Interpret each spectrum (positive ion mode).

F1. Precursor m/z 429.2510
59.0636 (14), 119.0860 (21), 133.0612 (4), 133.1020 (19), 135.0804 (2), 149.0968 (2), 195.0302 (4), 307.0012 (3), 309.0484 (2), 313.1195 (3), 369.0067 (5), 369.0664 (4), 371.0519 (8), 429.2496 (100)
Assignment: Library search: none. No confident formula. By mass alone: 133.1020 C10H13+, 119.0860 C9H11+. It comes off at 1.0 min.

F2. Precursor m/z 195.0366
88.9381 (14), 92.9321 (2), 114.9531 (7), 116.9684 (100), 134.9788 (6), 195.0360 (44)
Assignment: Reads as inorganic or metal-containing ion. (p = 0.80). It comes off at 3.6 min.

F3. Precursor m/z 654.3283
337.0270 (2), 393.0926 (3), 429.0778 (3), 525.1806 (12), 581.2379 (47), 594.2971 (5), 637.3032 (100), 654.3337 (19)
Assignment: Tentatively CC(C)(C)c1ccc(OP2(=O)OCC3(CO2)COP(=O)(Oc2ccc(C(C)(C)C)cc2C(C)(C)C)OC3)c(C(C)(C)C)c1 or a related isomer (C33H50O8P2, [M+NH4]+). (p = 0.50). It comes off at 4.5 min.
Peak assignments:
- 525.1806: C25H35O8P2+
- 637.3032: C33H51O8P2+ (loss of NH3)
- 654.3337: precursor
Structure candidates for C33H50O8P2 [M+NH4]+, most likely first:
- CC(C)(C)c1ccc(OP2(=O)OCC3(CO2)COP(=O)(Oc2ccc(C(C)(C)C)cc2C(C)(C)C)OC3)c(C(C)(C)C)c1, p=0.37
- something else, p=0.63

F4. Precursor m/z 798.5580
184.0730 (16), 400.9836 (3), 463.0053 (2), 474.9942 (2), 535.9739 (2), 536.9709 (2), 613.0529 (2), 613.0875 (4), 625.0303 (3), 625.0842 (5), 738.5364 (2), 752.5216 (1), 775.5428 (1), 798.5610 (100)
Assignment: C44H81NO9P+; most likely C44H80NO9P as [M+H]+. No structure assigned. It comes off at 5.5 min.

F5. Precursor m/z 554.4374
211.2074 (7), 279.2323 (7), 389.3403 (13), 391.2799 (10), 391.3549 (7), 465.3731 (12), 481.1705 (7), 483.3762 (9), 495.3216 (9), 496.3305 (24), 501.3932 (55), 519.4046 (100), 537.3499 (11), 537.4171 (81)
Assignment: Best ion formula, uncertain: C32H60NO6+. (p = 0.59). It comes off at 1.2 min.
Peak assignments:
- 211.2074: C14H27O+
- 279.2323: C18H31O2+
- 389.3403: C26H45O2+
- 465.3731: C32H49O2+ (loss of H11NO4)
- 501.3932: C32H53O4+ (loss of 2 H2O + NH3)
- 519.4046: C32H55O5+ (loss of H2O + NH3)
- 537.4171: C32H57O6+ (loss of NH3)
Structure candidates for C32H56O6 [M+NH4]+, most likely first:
- 2,3-bis(2-oxotetradecyl)but-2-enedioic acid, CCCCCCCCCCCCC(=O)CC(C(=O)O)=C(CC(=O)CCCCCCCCCCCC)C(=O)O, p=0.06
- CCCCCCC1CC(C2CCC(C(=O)O)C(O)C2)C(CCCCCC)CC1C1CCC(C(=O)O)C(O)C1, p=0.04
- something else, p=0.90

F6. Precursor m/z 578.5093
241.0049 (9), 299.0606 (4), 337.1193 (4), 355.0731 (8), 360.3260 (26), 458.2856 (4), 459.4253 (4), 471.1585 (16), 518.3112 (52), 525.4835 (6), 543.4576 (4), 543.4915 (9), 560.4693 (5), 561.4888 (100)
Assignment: Best ion formula, uncertain: C36H68NO4+. (p = 0.77). It comes off at 4.5 min.
Peak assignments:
- 360.3260: C24H42NO+
- 561.4888: C36H65O4+ (loss of NH3)

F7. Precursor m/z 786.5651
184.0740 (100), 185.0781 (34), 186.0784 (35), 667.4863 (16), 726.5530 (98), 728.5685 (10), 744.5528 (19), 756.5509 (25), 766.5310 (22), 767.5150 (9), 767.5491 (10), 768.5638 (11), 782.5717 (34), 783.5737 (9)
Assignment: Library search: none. No confident formula. Precursor loses H2O to 768.5638, C2H4O2 to 726.5530. It comes off at 5.9 min.

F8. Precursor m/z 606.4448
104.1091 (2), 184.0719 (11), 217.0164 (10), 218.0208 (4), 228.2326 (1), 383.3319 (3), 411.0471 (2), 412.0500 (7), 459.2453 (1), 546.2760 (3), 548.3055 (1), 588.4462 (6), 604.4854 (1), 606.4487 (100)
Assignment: Composition C32H65NO7P+; not identified further. A better scan would help confirm this. It comes off at 4.3 min.

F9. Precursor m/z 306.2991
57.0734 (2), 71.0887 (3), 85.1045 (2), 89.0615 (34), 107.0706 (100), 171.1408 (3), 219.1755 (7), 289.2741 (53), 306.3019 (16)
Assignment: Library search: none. No confident formula. Precursor loses NH3 to 289.2741. By mass alone: 107.0706 C4H11O3+. It comes off at 2.4 min.

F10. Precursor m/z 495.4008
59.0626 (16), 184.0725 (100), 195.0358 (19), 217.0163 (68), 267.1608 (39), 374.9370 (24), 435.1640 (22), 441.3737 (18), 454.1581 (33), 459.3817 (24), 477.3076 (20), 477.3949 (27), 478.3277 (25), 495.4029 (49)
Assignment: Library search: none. No confident formula. Precursor loses H2O to 477.3949, 2 H2O to 459.3817, 3 H2O to 441.3737. It comes off at 1.5 min.

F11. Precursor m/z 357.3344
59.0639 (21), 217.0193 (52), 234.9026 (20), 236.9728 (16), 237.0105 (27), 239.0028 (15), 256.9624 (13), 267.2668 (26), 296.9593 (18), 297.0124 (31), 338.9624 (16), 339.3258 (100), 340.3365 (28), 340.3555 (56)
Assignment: Best ion formula, uncertain: C22H45O3+. It comes off at 5.0 min.

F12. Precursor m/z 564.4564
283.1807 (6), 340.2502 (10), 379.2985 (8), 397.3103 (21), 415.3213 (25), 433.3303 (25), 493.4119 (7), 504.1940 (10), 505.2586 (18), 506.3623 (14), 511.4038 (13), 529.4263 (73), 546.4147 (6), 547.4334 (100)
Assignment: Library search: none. No confident formula. Precursor loses NH3 to 547.4334, H2O + NH3 to 529.4263. It comes off at 2.3 min.

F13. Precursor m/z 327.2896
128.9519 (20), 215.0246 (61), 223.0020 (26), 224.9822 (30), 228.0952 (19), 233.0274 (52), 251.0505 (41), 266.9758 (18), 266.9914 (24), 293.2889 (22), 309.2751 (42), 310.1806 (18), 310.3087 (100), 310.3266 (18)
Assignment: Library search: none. No confident formula. It comes off at 3.8 min.

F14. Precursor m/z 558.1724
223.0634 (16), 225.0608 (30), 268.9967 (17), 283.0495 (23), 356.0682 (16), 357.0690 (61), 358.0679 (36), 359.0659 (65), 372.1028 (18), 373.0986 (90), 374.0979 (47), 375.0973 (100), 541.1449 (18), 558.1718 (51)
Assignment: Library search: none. Tentative formulas, best first: C23H32N3O11S+ 0.21. It comes off at 3.1 min.

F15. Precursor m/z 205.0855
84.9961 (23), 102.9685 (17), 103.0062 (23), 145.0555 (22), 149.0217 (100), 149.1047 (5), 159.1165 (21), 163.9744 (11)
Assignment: Composition C12H13O3+; not identified further. A better scan would help confirm this. Much of the strong signal is not assigned to this ion. It comes off at 1.2 min.

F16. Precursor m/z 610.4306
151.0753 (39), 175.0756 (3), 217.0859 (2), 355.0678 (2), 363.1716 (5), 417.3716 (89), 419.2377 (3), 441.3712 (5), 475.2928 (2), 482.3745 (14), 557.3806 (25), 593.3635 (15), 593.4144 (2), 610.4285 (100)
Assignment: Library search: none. Tentative formulas, best first: C31H66NO6P2+ 0.09. It comes off at 3.2 min.

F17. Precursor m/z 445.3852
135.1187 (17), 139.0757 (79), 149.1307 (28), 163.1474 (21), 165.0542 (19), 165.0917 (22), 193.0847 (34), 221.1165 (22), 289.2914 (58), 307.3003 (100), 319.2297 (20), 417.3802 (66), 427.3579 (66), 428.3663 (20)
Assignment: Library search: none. No confident formula. It comes off at 6.0 min.

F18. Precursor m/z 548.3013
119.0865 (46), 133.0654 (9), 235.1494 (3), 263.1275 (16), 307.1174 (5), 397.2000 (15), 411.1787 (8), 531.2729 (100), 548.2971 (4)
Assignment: Best ion formula, uncertain: C33H42NO6+. (p = 0.90). It comes off at 2.7 min.
Peak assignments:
- 119.0865: C9H11+
- 133.0654: C9H9O+
- 263.1275: C15H19O4+
- 307.1174: C16H19O6+
- 397.2000: C24H29O5+
- 531.2729: C33H39O6+ (loss of NH3)
- 548.2971: precursor

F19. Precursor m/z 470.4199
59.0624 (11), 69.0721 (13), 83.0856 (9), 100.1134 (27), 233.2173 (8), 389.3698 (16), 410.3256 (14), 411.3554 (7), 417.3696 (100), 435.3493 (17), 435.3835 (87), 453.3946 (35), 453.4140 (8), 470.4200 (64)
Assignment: Best ion formula, uncertain: C28H56NO4+. A better scan would help confirm this. It comes off at 3.6 min.

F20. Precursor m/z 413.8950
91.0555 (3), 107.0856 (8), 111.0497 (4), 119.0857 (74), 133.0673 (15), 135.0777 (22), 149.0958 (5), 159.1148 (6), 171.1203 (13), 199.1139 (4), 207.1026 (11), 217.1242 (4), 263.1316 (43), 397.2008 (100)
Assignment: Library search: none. No confident formula. By mass alone: 119.0857 C9H11+, 107.0856 C8H11+. It comes off at 0.9 min.

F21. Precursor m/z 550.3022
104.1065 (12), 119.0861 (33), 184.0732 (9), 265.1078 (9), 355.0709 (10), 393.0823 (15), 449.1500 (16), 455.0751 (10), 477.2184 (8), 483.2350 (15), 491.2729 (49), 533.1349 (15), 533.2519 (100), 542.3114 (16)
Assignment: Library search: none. No confident formula. By mass alone: 119.0861 C9H11+, 104.1065 C5H14NO+. It comes off at 1.4 min.

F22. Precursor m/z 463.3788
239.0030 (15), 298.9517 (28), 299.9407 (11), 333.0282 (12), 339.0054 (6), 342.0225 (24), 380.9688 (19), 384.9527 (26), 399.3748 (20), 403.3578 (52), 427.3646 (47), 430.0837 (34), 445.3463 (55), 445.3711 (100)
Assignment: Best ion formula, uncertain: C29H51O4+. A better scan would help confirm this. It comes off at 3.5 min.

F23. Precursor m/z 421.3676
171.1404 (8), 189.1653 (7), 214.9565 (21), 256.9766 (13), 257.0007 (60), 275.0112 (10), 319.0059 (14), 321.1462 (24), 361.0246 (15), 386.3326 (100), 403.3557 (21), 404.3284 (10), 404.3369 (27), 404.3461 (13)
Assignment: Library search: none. No confident formula. Precursor loses NH3 to 404.3461, H2O + NH3 to 386.3326. It comes off at 3.6 min.

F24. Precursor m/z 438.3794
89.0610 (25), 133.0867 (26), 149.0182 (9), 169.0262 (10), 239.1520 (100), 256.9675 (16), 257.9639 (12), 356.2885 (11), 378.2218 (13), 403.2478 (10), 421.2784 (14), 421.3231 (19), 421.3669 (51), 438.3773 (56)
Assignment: Best ion formula, uncertain: C23H52NO6+. A better scan would help confirm this. It comes off at 3.4 min.

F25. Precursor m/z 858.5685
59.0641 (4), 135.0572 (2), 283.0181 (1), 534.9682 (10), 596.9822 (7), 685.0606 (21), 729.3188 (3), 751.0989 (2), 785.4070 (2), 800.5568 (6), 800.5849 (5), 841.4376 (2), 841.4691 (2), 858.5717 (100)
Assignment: Best ion formula, uncertain: C50H76N5O7+. Another ion of the same compound would help confirm this. It comes off at 5.5 min.

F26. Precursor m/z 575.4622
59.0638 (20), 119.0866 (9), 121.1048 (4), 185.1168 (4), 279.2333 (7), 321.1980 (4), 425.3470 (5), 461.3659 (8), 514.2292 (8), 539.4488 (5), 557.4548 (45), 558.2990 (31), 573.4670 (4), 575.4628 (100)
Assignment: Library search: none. No confident formula. Precursor loses H2O to 557.4548. By mass alone: 119.0866 C9H11+. It comes off at 1.9 min.

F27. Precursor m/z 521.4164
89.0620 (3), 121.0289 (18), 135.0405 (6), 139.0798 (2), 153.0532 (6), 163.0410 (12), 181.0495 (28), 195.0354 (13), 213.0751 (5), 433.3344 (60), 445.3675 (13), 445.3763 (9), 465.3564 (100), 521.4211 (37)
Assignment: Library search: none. Tentative formulas, best first: C32H57O5+ 0.76. The first would be C32H56O5 as [M+H]+. Under C32H57O5+: main product ions: 465.3564 C28H49O5+, 445.3675 C29H49O3+, 433.3344 C27H45O4+, 213.0751 C10H13O5+, 181.0495 C9H9O4+, 121.0289 C7H5O2+. Precursor loses C4H8 to 465.3564. It comes off at 6.1 min.

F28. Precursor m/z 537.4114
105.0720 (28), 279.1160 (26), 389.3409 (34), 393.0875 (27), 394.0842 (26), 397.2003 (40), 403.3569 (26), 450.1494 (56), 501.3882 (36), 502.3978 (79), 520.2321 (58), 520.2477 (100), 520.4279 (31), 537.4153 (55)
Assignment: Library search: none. No confident formula. It comes off at 1.2 min.

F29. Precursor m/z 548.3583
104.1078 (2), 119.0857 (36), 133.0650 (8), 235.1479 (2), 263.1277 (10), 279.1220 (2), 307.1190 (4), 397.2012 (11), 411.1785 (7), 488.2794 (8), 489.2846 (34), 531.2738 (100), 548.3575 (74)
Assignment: Best ion formula, uncertain: C26H54NNaO7P+. The selected precursor is its M+2 isotope peak. It comes off at 2.3 min.

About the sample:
Method: positive ion mode
Run type: pooled QC
Dataset: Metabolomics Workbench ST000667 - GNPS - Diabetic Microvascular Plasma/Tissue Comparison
